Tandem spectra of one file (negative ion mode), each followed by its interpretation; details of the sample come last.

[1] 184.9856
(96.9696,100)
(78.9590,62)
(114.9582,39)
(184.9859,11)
Reads as inorganic or metal-containing ion. The spectrum may be mixed. It comes off at 5.8 min. CE 30.

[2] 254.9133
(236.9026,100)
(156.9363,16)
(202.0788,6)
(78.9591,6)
Reads as inorganic or metal-containing ion. It comes off at 5.8 min. CE 30.

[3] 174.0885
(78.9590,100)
Best ion formula, uncertain: C6H12N3O3-. Some main peaks are unassigned, so the spectrum may be mixed. It comes off at 5.8 min. CE 30.

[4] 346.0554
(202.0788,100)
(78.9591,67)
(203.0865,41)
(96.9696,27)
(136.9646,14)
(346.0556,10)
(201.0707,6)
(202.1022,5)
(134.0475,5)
Best ion formula, uncertain: C10H13N5O7P-. Some main peaks are unassigned, so the spectrum may be mixed. It comes off at 5.8 min. CE 30.

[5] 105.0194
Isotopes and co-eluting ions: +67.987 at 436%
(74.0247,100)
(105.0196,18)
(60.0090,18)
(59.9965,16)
Composition C3H5O4-; not identified further. Another ion of the same compound would help confirm this. Some main peaks are unassigned, so the spectrum may be mixed. It comes off at 5.8 min. CE 30.

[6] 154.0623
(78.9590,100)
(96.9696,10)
Best ion formula, uncertain: C6H8N3O2-. Some main peaks are unassigned, so the spectrum may be mixed. It comes off at 5.8 min. CE 30.

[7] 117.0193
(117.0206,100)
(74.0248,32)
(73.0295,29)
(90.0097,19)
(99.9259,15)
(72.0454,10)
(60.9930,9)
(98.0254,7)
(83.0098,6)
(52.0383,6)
Composition C4H5O4-; not identified further. The spectrum may be mixed. It comes off at 5.9 min. CE 30.

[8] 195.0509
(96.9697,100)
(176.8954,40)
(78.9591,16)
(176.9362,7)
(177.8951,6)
Best ion formula, uncertain: C6H11O7-. Some main peaks are unassigned, so the spectrum may be mixed. The spectrum may be mixed. It comes off at 5.9 min. CE 30.

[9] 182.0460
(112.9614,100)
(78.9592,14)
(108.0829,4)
Best ion formula, uncertain: C8H8NO4-. Some main peaks are unassigned, so the spectrum may be mixed. It comes off at 5.9 min. CE 30.

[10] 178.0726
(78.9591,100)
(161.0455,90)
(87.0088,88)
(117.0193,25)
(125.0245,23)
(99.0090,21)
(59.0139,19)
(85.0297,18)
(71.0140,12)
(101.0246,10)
Losses from the precursor: NH3 to 161.0455, C3H9NO2 to 87.0088. Low-mass fragments fit 161.0455 C6H9O5-, 117.0193 C4H5O4-, 101.0246 C4H5O3-, 87.0088 C3H3O3-, 85.0297 C4H5O2-, 71.0140 C3H3O2-, 59.0139 C2H3O2-. It comes off at 5.9 min. CE 30.

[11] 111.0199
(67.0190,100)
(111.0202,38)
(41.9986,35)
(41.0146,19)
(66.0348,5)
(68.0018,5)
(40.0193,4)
Likely formula C4H4N2O2 ([M-H]-, ion C4H3N2O2-). The spectrum may be mixed. It comes off at 5.9 min. CE 30.

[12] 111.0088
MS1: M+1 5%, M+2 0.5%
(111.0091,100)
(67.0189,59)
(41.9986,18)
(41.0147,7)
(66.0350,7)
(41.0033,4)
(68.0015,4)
Likely formula C5H4O3 ([M-H]-, ion C5H3O3-). It comes off at 5.9 min. CE 30.
Assigned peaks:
  m/z 111.0091 C5H3O3- precursor
  m/z 67.0189 C4H3O-
  m/z 41.0033 C2HO-
Chance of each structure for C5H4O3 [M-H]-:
  2-Furoic acid, O=C(O)c1ccco1, p=0.24
  3-Furoic acid, O=C(O)c1ccoc1, p=0.09
  Citraconic anhydride, CC1=CC(=O)OC1=O, p=0.09
  6-hydroxypyran-2-one, O=c1cccc(O)o1, p=0.05
  4-hydroxy-5-methylidenefuran-2-one, C=C1OC(=O)C=C1O, p=0.04
  other, p=0.49

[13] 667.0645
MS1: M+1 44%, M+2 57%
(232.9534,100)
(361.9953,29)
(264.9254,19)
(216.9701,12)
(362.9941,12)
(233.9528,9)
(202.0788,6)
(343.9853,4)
Reads as inorganic or metal-containing ion. It comes off at 6.0 min. CE 30.

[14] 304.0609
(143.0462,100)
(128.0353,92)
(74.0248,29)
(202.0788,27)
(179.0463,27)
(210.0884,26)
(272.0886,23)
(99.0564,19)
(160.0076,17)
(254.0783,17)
Candidate ion formulas, none certain: C10H14N3O6S-, score 0.81. If right, neutral C10H15N3O6S, [M-H]-. If C10H14N3O6S-: assigned ions: 272.0886 C10H14N3O6-, 254.0783 C10H12N3O5-, 210.0884 C9H12N3O3-, 179.0463 C8H7N2O3-, 160.0076 C5H6NO3S-, 143.0462 C5H7N2O3-, 128.0353 C5H6NO3-, 99.0564 C4H7N2O-, 74.0248 C2H4NO2-. It comes off at 6.0 min. CE 30.

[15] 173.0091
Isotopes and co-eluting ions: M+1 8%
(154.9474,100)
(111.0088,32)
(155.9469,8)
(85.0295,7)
Likely formula C6H6O6 ([M-H]-, ion C6H5O6-). Some main peaks are unassigned, so the spectrum may be mixed. It comes off at 6.0 min. CE 30.

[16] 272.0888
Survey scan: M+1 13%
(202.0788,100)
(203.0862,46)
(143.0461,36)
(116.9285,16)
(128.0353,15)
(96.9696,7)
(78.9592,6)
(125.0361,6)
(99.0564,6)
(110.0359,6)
Composition C10H14N3O6-; not identified further. Some main peaks are unassigned, so the spectrum may be mixed. It comes off at 6.0 min. CE 30.

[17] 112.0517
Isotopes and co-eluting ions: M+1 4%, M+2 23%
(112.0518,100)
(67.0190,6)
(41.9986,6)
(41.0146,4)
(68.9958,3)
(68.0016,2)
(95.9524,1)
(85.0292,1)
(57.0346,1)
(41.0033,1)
Likely formula C4H7N3O ([M-H]-, ion C4H6N3O-). It comes off at 6.0 min. CE 30.
Assigned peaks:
  m/z 112.0518 C4H6N3O- precursor
  m/z 68.0016 C2N2O-•
  m/z 57.0346 C3H5O-
  m/z 41.9986 CNO-
  m/z 41.0033 C2HO-
Chance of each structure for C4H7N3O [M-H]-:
  Creatinine, CN1CC(=O)NC1=N, p=0.14
  2-amino-N-cyanopropanamide, CC(N)C(=O)NC#N, p=0.04
  3-cyano-1,1-dimethylurea, CN(C)C(=O)NC#N, p=0.04
  other, p=0.78

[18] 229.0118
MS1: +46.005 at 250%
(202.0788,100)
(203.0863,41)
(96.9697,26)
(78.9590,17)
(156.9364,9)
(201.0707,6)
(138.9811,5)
Composition C5H10O8P-; not identified further. Some main peaks are unassigned, so the spectrum may be mixed. It comes off at 6.0 min. CE 30.

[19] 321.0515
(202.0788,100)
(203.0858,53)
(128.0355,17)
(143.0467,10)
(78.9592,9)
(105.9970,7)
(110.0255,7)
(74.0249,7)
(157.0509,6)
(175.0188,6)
Low-mass fragments fit 157.0509 C7H9O4-, 143.0467 C5H7N2O3-, 128.0355 C5H6NO3-, 74.0249 C2H4NO2-. It comes off at 6.0 min. CE 30.

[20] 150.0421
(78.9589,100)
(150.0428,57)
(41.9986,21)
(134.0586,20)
Best ion formula, uncertain: C5H4N5O-. It comes off at 6.0 min. CE 30.

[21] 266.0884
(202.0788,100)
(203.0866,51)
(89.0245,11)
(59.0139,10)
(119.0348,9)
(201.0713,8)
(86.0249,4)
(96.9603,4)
Best ion formula, uncertain: C10H12N5O4-. Some main peaks are unassigned, so the spectrum may be mixed. It comes off at 6.0 min. CE 30.

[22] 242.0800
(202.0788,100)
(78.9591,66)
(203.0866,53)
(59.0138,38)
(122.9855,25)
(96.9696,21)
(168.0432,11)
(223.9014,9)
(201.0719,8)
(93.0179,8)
Best ion formula, uncertain: C7H17NO6P-. It comes off at 6.1 min. CE 30.
Assigned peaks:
  m/z 168.0432 C4H11NO4P-
  m/z 122.9855 C2H4O4P-
  m/z 96.9696 H2O4P-
  m/z 78.9591 O3P-
  m/z 59.0138 C2H3O2-

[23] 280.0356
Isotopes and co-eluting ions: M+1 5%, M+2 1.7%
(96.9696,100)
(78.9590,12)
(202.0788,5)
Reads as inorganic or metal-containing ion. It comes off at 6.1 min. CE 30.

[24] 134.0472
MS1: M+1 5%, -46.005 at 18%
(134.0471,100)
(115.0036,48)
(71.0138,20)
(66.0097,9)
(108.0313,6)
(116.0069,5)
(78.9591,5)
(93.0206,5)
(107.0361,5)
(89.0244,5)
Composition C5H4N5-; not identified further. It comes off at 6.1 min. CE 30.

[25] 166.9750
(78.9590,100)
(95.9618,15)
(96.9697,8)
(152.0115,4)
Likely formula C3H5O6P ([M-H]-, ion C3H4O6P-). Likely class: Organic phosphoric acids and derivatives. The spectrum may be mixed. It comes off at 6.1 min. CE 30.
Assigned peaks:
  m/z 96.9697 H2O4P-
  m/z 78.9590 O3P-
Chance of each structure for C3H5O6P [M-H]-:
  Phosphoenolpyruvate, C=C(OP(=O)(O)O)C(=O)O, p=0.29
  phosphono 2-oxopropanoate, CC(=O)C(=O)OP(=O)(O)O, p=0.04
  other, p=0.67

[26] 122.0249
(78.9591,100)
Best ion formula, uncertain: C6H4NO2-. This scan alone may not settle the call. Some main peaks are unassigned, so the spectrum may be mixed. It comes off at 6.1 min. CE 30.

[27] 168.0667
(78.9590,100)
Reads as inorganic or metal-containing ion. This scan alone may not settle the call. The spectrum may be mixed. It comes off at 6.2 min. CE 30.

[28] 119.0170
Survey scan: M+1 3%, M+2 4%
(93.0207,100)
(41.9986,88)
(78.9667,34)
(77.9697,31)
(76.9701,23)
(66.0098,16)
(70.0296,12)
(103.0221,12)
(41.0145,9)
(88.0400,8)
Losses from the precursor: C3H6 to 76.9701. It comes off at 6.2 min. CE 30.

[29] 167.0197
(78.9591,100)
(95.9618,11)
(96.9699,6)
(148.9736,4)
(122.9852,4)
Reads as inorganic or metal-containing ion. The spectrum may be mixed. It comes off at 6.2 min. CE 30.

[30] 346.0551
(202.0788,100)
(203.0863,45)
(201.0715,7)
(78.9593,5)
Best ion formula, uncertain: C10H13N5O7P-. Some main peaks are unassigned, so the spectrum may be mixed. It comes off at 6.2 min. CE 30.

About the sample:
MS platform: Thermo Orbitrap Exploris 120
Run type: pooled QC
Sample metadata: chromatography: HILIC; ACQUITY UPLC BEH Amide (150 x 2.1 mm, 1.7 μm); material: Tumor cells
Project: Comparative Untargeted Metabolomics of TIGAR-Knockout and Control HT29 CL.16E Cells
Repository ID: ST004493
